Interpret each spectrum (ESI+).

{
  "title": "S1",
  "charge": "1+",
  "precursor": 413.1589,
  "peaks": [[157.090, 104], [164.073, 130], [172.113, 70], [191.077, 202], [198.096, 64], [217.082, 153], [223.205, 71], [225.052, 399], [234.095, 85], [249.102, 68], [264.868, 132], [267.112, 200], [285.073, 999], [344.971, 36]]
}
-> Best ion formula, uncertain: C21H26NaO7+. (p = 0.80). RT = 278 s.
Peak formulas, by exact mass: 217.082: C11H14NaO3+ loss of C10H12O4; 225.052: C12H10NaO3+ loss of C9H16O4; 285.073: C14H14NaO5+ loss of C7H12O2

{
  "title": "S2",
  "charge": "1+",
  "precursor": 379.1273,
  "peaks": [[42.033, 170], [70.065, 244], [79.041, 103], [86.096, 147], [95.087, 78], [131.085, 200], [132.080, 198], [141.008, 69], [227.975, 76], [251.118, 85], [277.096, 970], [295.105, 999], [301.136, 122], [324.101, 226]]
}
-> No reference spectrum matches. No formula scored well. By mass alone: 132.080 C9H10N+, 131.085 C10H11+, 86.096 C5H12N+, 70.065 C4H8N+, 42.033 C2H4N+. Often a marker: 70.065 (proline immonium); isomers are possible. RT = 280 s

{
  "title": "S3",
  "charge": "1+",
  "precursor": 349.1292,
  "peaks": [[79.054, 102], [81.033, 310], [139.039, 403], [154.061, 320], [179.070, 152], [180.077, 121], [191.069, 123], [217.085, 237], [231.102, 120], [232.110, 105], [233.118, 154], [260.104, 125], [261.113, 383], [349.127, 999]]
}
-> Best ion formula, uncertain: C18H21O7+. A better scan would help confirm this. (p = 0.82). RT = 289 s.
Peak formulas, by exact mass: 79.054: C6H7+; 81.033: C5H5O+; 139.039: C7H7O3+; 154.061: C8H10O3+•; 179.070: C10H11O3+ loss of C8H10O4; 180.077: C10H12O3+•; 191.069: C11H11O3+ loss of C7H10O4; 217.085: C13H13O3+ loss of C5H8O4; 232.110: C14H16O3+•; 260.104: C15H16O4+•; 261.113: C15H17O4+ loss of C3H4O3; 349.127: C18H21O7+ (precursor)

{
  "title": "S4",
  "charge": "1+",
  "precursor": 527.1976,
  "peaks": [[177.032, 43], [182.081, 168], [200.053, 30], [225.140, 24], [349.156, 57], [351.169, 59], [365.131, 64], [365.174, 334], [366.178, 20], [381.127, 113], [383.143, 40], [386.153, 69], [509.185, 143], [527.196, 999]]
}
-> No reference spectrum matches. No formula scored well. Losses from the precursor: H2O to 509.185. RT = 296 s

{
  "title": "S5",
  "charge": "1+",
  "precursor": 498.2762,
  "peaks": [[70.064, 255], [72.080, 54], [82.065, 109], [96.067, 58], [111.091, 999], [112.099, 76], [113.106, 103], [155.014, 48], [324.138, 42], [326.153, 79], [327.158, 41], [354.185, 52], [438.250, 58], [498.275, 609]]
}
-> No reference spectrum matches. No formula scored well. By mass alone: 113.106 C6H13N2+, 111.091 C6H11N2+, 82.065 C5H8N+, 72.080 C4H10N+, 70.064 C4H8N+. Often a marker: 70.064 (proline immonium); isomers are possible. RT = 298 s

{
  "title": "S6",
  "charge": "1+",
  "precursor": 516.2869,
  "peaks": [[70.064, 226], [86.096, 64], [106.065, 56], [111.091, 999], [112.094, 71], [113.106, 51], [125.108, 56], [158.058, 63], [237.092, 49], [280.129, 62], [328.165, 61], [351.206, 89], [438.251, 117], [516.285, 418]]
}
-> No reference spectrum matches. No formula scored well. By mass alone: 125.108 C7H13N2+, 113.106 C6H13N2+, 111.091 C6H11N2+, 106.065 C7H8N+, 86.096 C5H12N+. RT = 299 s

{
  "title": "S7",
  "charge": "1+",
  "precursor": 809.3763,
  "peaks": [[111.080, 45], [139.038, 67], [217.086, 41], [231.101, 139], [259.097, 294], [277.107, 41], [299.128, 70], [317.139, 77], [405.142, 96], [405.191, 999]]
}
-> Best ion formula, uncertain: C44H57O14+. (p = 0.69). RT = 304 s.
Peak formulas, by exact mass: 111.080: C7H11O+; 139.038: C7H7O3+; 217.086: C13H13O3+; 231.101: C14H15O3+; 259.097: C15H15O4+; 277.107: C15H17O5+; 299.128: C18H19O4+; 317.139: C18H21O5+; 405.191: C22H29O7+

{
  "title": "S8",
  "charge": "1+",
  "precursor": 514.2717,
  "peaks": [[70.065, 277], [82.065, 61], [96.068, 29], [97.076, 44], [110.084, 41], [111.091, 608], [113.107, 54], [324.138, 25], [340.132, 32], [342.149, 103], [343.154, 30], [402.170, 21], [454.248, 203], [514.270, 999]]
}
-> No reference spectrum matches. No formula scored well. Losses from the precursor: C2H4O2 to 454.248. By mass alone: 113.107 C6H13N2+, 111.091 C6H11N2+, 97.076 C5H9N2+, 82.065 C5H8N+, 70.065 C4H8N+. Often a marker: 70.065 (proline immonium); isomers are possible. RT = 304 s

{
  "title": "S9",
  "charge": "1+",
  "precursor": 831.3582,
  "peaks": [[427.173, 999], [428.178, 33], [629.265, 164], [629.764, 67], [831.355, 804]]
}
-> [2M+Na]+ of C22H28O7; a weak lead is Asteltoxin C, COc1cc(=O)oc(C=CC=CC=CC2OC3OC(C)C(C)(O)C3(C)C2O)c1C or something close to it. Another ion of the same compound would help confirm this. (p = 0.54). RT = 305 s

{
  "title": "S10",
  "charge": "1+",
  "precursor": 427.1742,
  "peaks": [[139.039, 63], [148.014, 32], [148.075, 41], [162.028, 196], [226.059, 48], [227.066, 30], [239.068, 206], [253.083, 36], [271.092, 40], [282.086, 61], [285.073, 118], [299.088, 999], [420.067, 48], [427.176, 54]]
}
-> Likely Asteltoxin C, COc1cc(=O)oc(C=CC=CC=CC2OC3OC(C)C(C)(O)C3(C)C2O)c1C or a close isomer (C22H28O7, [M+Na]+). Likely class: Furofurans. (p = 0.73). RT = 309 s.
Peak formulas, by exact mass: 139.039: C7H7O3+; 162.028: C7H7NaO3+•; 239.068: C13H12NaO3+ loss of C9H16O4; 285.073: C14H14NaO5+ loss of C8H14O2; 299.088: C15H16NaO5+ loss of C7H12O2; 427.176: C22H28NaO7+ (precursor)
Candidates for C22H28O7 [M+Na]+, with the chance of each: Asteltoxin C, COc1cc(=O)oc(C=CC=CC=CC2OC3OC(C)C(C)(O)C3(C)C2O)c1C: 0.37; something else: 0.63

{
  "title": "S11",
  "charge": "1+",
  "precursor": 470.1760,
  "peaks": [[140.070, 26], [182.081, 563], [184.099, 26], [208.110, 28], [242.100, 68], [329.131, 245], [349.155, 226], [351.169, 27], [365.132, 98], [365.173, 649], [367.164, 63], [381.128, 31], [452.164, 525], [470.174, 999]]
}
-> Best ion formula, uncertain: C24H28N3O5S+. (p = 0.53). RT = 310 s.
Peak formulas, by exact mass: 140.070: C7H10NO2+; 182.081: C9H12NO3+; 208.110: C7H18N3O2S+; 242.100: C15H16NS+; 329.131: C18H21N2O2S+ loss of C6H7NO3; 351.169: C21H23N2O3+ loss of C3H5NO2S; 365.132: C21H21N2O2S+ loss of C3H7NO3; 365.173: C23H25O4+ loss of CH3N3OS; 367.164: C21H23N2O4+ loss of C3H5NOS; 452.164: C24H26N3O4S+ loss of H2O; 470.174: C24H28N3O5S+ (precursor)
Candidates for C24H27N3O5S [M+H]+, with the chance of each: NC(=O)c1ccc(S(=O)(=O)N2CCC(CC(=O)O)C(CC3=NCCc4ccccc43)C2)cc1: 0.32; something else: 0.68

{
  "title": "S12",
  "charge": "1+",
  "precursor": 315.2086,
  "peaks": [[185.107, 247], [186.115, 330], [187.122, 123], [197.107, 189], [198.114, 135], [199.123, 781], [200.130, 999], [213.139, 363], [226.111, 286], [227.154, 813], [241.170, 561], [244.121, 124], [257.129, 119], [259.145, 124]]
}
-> C19H27N2O2+; most likely C19H26N2O2 as [M+H]+. No structure assigned. (p = 0.77). RT = 310 s.
Peak formulas, by exact mass: 185.107: C12H13N2+ loss of C7H14O2; 186.115: C12H14N2+•; 187.122: C12H15N2+ loss of C7H12O2; 197.107: C13H13N2+ loss of C6H14O2; 198.114: C13H14N2+•; 199.123: C13H15N2+ loss of C6H12O2; 200.130: C13H16N2+•; 213.139: C14H17N2+ loss of C5H10O2; 226.111: C14H14N2O+•; 227.154: C15H19N2+ loss of C4H8O2; 241.170: C16H21N2+ loss of C3H6O2; 257.129: C15H17N2O2+ loss of C4H10

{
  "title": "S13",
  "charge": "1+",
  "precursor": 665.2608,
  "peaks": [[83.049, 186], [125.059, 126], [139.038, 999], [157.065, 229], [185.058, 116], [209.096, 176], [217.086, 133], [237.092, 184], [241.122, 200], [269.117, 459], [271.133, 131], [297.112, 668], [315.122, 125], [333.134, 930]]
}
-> Possibly a dimer of the ion at 333.134. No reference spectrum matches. No formula scored well. RT = 316 s

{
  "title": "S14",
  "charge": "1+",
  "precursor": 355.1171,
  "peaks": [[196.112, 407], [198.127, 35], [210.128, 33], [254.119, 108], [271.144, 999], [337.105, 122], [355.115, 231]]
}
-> The ion is C18H20NaO6+. Another ion of the same compound would help confirm this. Much of the strong signal is not assigned to this ion. RT = 320 s

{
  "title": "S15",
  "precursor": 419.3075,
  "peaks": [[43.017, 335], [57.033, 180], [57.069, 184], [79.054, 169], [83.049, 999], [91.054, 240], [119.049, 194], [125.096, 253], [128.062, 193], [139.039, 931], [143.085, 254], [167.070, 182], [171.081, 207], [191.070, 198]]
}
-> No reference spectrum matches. No formula scored well. By mass alone: 167.070 C9H11O3+, 143.085 C11H11+, 139.039 C7H7O3+, 125.096 C8H13O+, 91.054 C7H7+, 83.049 C5H7O+, 79.054 C6H7+, 57.069 C4H9+, 57.033 C3H5O+, 43.017 C2H3O+. Often a marker: 91.054 (benzyl or tropylium); isomers are possible. RT = 325 s

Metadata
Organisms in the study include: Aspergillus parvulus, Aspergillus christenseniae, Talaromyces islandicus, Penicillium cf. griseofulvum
MS platform: 6545 Q-TOF LC/MS
Title: Production of fungal quinones - problems and prospects MS data
Accession: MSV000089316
